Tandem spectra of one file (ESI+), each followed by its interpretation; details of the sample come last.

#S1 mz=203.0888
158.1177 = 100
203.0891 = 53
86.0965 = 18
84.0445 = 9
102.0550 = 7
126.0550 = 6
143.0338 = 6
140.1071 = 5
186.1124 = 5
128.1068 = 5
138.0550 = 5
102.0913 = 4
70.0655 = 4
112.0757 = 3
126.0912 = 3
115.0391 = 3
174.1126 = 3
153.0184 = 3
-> Fragments with one fitting formula: 84.0445 C4H6NO+. Formula: undetermined. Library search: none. RT = 0.4 min

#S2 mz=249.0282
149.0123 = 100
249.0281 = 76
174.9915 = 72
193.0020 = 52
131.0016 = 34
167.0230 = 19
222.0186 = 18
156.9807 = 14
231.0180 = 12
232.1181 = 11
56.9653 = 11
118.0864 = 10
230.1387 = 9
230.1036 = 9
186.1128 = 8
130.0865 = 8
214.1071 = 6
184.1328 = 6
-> Likely metal adduct ion. RT = 0.4 min

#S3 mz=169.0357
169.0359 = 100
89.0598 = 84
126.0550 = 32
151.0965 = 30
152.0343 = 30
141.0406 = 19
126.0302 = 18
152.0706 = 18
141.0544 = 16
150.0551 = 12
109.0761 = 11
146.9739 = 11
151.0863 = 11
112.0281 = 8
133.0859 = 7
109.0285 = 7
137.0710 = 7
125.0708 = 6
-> The ion is C5H5N4O3+. This scan alone may not settle the call. RT = 0.4 min

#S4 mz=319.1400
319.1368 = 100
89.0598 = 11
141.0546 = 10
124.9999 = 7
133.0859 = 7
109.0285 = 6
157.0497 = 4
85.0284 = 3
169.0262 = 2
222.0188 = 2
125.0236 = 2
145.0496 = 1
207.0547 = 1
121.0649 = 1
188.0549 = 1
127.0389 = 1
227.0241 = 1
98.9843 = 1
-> Fragments with one fitting formula: 89.0598 C4H9O2+, 85.0284 C4H5O2+. Formula: undetermined. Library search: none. RT = 0.5 min

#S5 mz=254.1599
87.0442 = 100 C4H7O2+
58.0656 = 58
113.0597 = 50 C6H9O2+
125.0711 = 44
175.0960 = 44 C8H15O4+ loss of C2H9NO2
116.0707 = 38
195.1495 = 37
237.1307 = 36
182.1175 = 33 C10H16NO2+ loss of H8O4
125.1073 = 32
167.0819 = 27
123.1168 = 26 C9H15+
89.0597 = 26 C4H9O2+
131.0701 = 24 C6H11O3+
57.0704 = 23 C4H9+
199.1075 = 21
69.0341 = 20 C4H5O+
185.0925 = 20
-> The ion is C10H24NO6+. This scan alone may not settle the call. RT = 0.5 min

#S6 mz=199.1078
199.1080 = 100 precursor
181.0966 = 43 C9H13N2O2+ loss of H2O
182.0448 = 39
112.0281 = 26
126.0550 = 26 C6H8NO2+ loss of C3H7NO
154.0498 = 25 C7H8NO3+ loss of C2H7N
155.0816 = 21 C7H11N2O2+ loss of C2H4O
87.0442 = 18 C4H7O2+
114.0663 = 17
182.1168 = 17
70.0655 = 16 C4H8N+
74.0968 = 14 C4H12N+
112.0393 = 14 C5H6NO2+ loss of C4H9NO
154.1228 = 14
85.0286 = 14 C4H5O2+
152.0706 = 13 C8H10NO2+ loss of CH5NO
86.0603 = 12 C4H8NO+
180.0655 = 11
-> Ion C9H15N2O3+, likely [M+H]+ of C9H14N2O3; structure open. RT = 0.4 min

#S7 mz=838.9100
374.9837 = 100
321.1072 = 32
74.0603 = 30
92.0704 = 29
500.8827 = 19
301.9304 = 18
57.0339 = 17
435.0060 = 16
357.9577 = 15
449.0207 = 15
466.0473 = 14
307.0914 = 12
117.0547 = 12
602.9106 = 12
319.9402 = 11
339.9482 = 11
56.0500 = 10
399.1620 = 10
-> Fragments with one fitting formula: 117.0547 C5H9O3+, 92.0704 C3H10NO2+, 74.0603 C3H8NO+, 57.0339 C3H5O+, 56.0500 C3H6N+. Formula: undetermined. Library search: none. RT = 0.5 min

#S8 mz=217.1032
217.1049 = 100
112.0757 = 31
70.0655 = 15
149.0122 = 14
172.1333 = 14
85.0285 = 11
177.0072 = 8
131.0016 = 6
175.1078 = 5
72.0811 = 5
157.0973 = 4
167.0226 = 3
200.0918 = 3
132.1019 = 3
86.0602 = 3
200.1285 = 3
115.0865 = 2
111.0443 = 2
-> Formula: undetermined. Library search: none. RT = 0.4 min

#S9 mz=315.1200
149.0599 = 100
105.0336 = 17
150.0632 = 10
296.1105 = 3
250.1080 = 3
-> Ranked ion formulas (unconfirmed): C13H19N2O7+ (score 0.15, explains 91%). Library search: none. RT = 0.4 min

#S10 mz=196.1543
89.0598 = 100 C4H9O2+
149.0121 = 49
131.0014 = 33
151.0966 = 30 C6H15O4+ loss of C2H7N
193.0647 = 25
133.0862 = 23
87.0441 = 22 C4H7O2+
73.0288 = 18 C3H5O2+
177.0070 = 17
137.0599 = 16
141.0657 = 13
112.0282 = 12
139.0862 = 10
71.0494 = 10 C4H7O+
110.0601 = 10
95.0606 = 9
179.0816 = 9
172.9926 = 8
-> [M+NH4]+ of C8H18O4; a weak lead is 2-[2-(2-Ethoxyethoxy)ethoxy]ethanol, CCOCCOCCOCCO or something close to it. RT = 0.4 min.
Possible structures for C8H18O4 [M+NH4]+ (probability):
  2-[2-(2-Ethoxyethoxy)ethoxy]ethanol, CCOCCOCCOCCO, p=50%
  not listed, p=50%

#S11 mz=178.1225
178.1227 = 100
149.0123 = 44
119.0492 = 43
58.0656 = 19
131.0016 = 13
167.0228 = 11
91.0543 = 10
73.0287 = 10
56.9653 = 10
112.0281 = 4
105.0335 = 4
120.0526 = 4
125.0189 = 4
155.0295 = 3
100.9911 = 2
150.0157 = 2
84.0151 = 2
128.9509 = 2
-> Ion formula probably C11H16NO+. This scan alone may not settle the call. RT = 0.5 min

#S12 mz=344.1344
326.1233 = 100 C15H20NO7+ loss of H2O
308.1123 = 61 C15H18NO6+ loss of 2 H2O
280.1176 = 47 C14H18NO5+ loss of CH2O2 + H2O
165.0547 = 40 C9H9O3+
182.0813 = 31 C9H12NO3+
136.0757 = 30 C8H10NO+
163.0755 = 30 C10H11O2+
148.0757 = 26 C9H10NO+
327.1258 = 20
105.0336 = 20 C7H5O+
194.0811 = 14 C10H12NO3+
127.0390 = 13 C6H7O3+
123.0442 = 13 C7H7O2+
260.0915 = 12 C14H14NO4+ loss of CH8O4
147.0441 = 11 C9H7O2+
97.0286 = 10 C5H5O2+
309.1153 = 10
107.0491 = 10 C7H7O+
-> Likely N-Fructosyl tyrosine, O=C(O)C(Cc1ccc(O)cc1)NCC1(O)OC(CO)C(O)C1O or a close isomer (C15H21NO8, [M+H]+). Likely class: Carboxylic acids and derivatives. RT = 0.4 min.
Possible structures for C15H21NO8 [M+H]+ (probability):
  N-Fructosyl tyrosine, O=C(O)C(Cc1ccc(O)cc1)NCC1(O)OC(CO)C(O)C1O, p=26%
  N-(1-deoxy-fructopyranos-1-yl)-tyrosine betaine, O=C(O)C(Cc1ccc(O)cc1)NCC1(O)OCC(O)C(O)C1O, p=15%
  O=C(O)C(Cc1ccc(O)cc1)NCC(=O)C(O)C(O)C(O)CO, p=3%
  not listed, p=56%

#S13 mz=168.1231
89.0598 = 100 C4H9O2+ loss of C2H9NO2
151.0965 = 45 C6H15O4+ loss of NH3
133.0859 = 10
90.0630 = 5
107.0703 = 5 C4H11O3+ loss of C2H7NO
152.0999 = 4
-> Likely Triethylene glycol, OCCOCCOCCO (C6H14O4, [M+NH4]+). Likely class: Organooxygen compounds. RT = 0.4 min.
Possible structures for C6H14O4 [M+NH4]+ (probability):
  Triethylene glycol, OCCOCCOCCO, p=81%
  not listed, p=19%

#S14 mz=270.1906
225.1335 = 100 C9H21O6+ loss of C2H7N
177.0071 = 60
89.0598 = 45 C4H9O2+
133.0859 = 35
149.0122 = 29
151.0965 = 14 C6H15O4+
131.0016 = 14
226.1370 = 12
195.0178 = 11
101.0597 = 11 C5H9O2+
107.0702 = 10 C4H11O3+
153.0408 = 7
119.0703 = 7 C5H11O3+
57.0340 = 7 C3H5O+
145.0858 = 6 C7H13O3+
167.0223 = 5
253.1543 = 5
163.0970 = 4
-> Ion formula probably C11H28NO6+. RT = 0.5 min

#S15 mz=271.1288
271.1288 = 100 precursor
137.0458 = 46
138.0498 = 38
180.1018 = 27 C10H14NO2+ loss of C2H5NO3
93.0547 = 26 C3H9O3+
85.0286 = 24 C4H5O2+
139.0503 = 23 C6H7N2O2+
70.0655 = 22 C4H8N+
103.0390 = 22 C4H7O3+
155.0815 = 18 C7H11N2O2+
211.0083 = 17
198.0758 = 16 C9H12NO4+ loss of C3H7NO
253.1174 = 16 C12H17N2O4+ loss of H2O
154.9817 = 16
197.0927 = 15 C9H13N2O3+ loss of C3H6O2
136.0618 = 14
149.0124 = 14
177.0076 = 14
-> Ion C12H19N2O5+, likely [M+H]+ of C12H18N2O5; structure open. RT = 0.4 min.
Possible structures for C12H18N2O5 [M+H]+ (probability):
  Epervudine, CC(C)c1cn(C2CC(O)C(CO)O2)c(=O)[nH]c1=O, p=25%
  6-(phenylhydrazinylidene)hexane-1,2,3,4,5-pentol, OCC(O)C(O)C(O)C(O)C=NNc1ccccc1, p=9%
  not listed, p=66%

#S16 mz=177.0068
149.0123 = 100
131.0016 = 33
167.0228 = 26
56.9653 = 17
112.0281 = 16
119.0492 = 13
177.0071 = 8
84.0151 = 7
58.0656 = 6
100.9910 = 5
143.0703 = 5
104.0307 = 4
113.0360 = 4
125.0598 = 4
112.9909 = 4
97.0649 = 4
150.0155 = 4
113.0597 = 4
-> Reads as calcium adduct ion (CaC4H9O5+). RT = 0.4 min

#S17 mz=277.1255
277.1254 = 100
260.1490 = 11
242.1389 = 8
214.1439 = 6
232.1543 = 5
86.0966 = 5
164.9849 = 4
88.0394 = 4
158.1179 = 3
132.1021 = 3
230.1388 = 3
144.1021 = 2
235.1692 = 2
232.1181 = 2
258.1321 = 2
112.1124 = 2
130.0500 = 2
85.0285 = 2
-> Fragments with one fitting formula: 130.0500 C5H8NO3+, 112.1124 C7H14N+, 88.0394 C3H6NO2+, 86.0966 C5H12N+, 85.0285 C4H5O2+. Formula: undetermined. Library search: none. RT = 0.5 min

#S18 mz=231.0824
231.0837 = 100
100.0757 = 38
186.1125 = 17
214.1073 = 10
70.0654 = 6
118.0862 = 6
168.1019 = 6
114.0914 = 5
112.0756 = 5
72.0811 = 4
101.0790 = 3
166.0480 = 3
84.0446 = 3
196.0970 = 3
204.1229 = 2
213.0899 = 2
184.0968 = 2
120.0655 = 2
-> Formula: undetermined. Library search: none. RT = 0.3 min

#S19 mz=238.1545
114.0914 = 100 C6H12NO+
177.9923 = 50
238.1551 = 32 precursor
164.9847 = 19
89.0598 = 17
163.0753 = 16 C10H11O2+ loss of C2H9N3
105.0336 = 15 C7H5O+
72.0811 = 14 C4H10N+
72.0447 = 12 C3H6NO+
163.9767 = 11
151.9767 = 9
149.9610 = 8
192.1020 = 7 C11H14NO2+ loss of CH6N2
145.9661 = 7
133.0859 = 7
115.0948 = 6
59.0496 = 6 C3H7O+
133.9660 = 6
-> Ion formula probably C12H20N3O2+. RT = 0.4 min

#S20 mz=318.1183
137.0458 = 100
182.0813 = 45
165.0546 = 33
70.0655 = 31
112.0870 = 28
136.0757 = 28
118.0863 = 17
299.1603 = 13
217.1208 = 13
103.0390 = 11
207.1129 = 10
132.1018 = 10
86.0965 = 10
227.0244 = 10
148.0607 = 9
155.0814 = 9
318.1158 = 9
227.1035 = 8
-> Fragments with one fitting formula: 118.0863 C5H12NO2+, 103.0390 C4H7O3+, 86.0965 C5H12N+, 70.0655 C4H8N+. Formula: undetermined. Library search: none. RT = 0.4 min

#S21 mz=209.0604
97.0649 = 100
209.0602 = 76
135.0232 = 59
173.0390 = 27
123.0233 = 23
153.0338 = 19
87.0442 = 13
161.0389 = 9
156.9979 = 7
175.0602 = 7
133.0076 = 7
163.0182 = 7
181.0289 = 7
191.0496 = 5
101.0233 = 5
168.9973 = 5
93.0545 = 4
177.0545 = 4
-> Precursor loses 2 H2O to 173.0390. Fragments with one fitting formula: 87.0442 C4H7O2+. Ranked ion formulas (unconfirmed): C14H9O2+ (score 0.78, explains 70%). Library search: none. RT = 0.4 min

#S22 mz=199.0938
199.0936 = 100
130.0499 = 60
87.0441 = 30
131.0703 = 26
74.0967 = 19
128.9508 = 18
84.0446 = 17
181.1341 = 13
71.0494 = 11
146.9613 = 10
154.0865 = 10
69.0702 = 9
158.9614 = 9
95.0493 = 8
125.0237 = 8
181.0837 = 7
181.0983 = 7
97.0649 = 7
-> Ion formula probably C8H16NaO4+. This scan alone may not settle the call. RT = 0.5 min

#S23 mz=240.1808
89.0598 = 100 C4H9O2+
195.1227 = 91 C8H19O5+ loss of C2H7N
133.0860 = 48
105.0336 = 38
163.0754 = 35
163.0391 = 27
59.0496 = 19 C3H7O+
87.0442 = 18 C4H7O2+
223.0599 = 18
223.1451 = 16
205.1335 = 13
73.0287 = 13 C3H5O2+
107.0703 = 11 C4H11O3+
107.0493 = 11 C7H7O+
196.1254 = 10
71.0493 = 9 C4H7O+
195.0648 = 9
177.1130 = 9 C8H17O4+ loss of C2H9NO
-> Ion formula probably C10H26NO5+. RT = 0.5 min.
Possible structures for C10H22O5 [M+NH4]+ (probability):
  3,6,9,12-Tetraoxatetradecan-1-ol, CCOCCOCCOCCOCCO, p=26%
  Tetraglyme, COCCOCCOCCOCCOC, p=5%
  not listed, p=69%

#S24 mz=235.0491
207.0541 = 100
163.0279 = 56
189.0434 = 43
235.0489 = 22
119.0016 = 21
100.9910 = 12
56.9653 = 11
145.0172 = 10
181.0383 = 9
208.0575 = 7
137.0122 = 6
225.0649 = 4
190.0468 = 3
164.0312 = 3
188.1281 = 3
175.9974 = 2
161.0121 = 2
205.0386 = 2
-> Likely metal adduct ion. RT = 0.4 min

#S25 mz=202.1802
202.1801 = 100 precursor
102.0914 = 45 C5H12NO+
100.0757 = 24 C5H10NO+
62.0605 = 16 C2H8NO+
70.0655 = 7 C4H8N+
84.0445 = 3 C4H6NO+
126.0914 = 3
85.0649 = 3 C5H9O+
103.0946 = 2
138.0549 = 2
123.1169 = 2 C9H15+ loss of C2H9NO2
184.0605 = 2
130.0499 = 2
90.0550 = 2 C3H8NO2+
146.1177 = 2 C7H16NO2+ loss of C4H8
112.0869 = 2
71.0607 = 2
112.0757 = 1
-> [M+H]+ of C11H23NO2; a weak lead is 4-Hydroxy-1-(2-hydroxyethyl)-2,2,6,6-tetramethylpiperidine, CC1(C)CC(O)CC(C)(C)N1CCO or something close to it. RT = 0.4 min.
Possible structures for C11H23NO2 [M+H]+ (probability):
  4-Hydroxy-1-(2-hydroxyethyl)-2,2,6,6-tetramethylpiperidine, CC1(C)CC(O)CC(C)(C)N1CCO, p=27%
  not listed, p=73%

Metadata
Organism: Homo sapiens
Acquired on: Q Exactive
Study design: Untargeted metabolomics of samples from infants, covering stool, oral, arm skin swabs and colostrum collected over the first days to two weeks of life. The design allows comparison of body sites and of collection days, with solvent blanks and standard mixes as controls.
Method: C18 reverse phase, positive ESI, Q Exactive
Material: feces
Time: day 7
Extract: ethanol-water (9:1)
MassIVE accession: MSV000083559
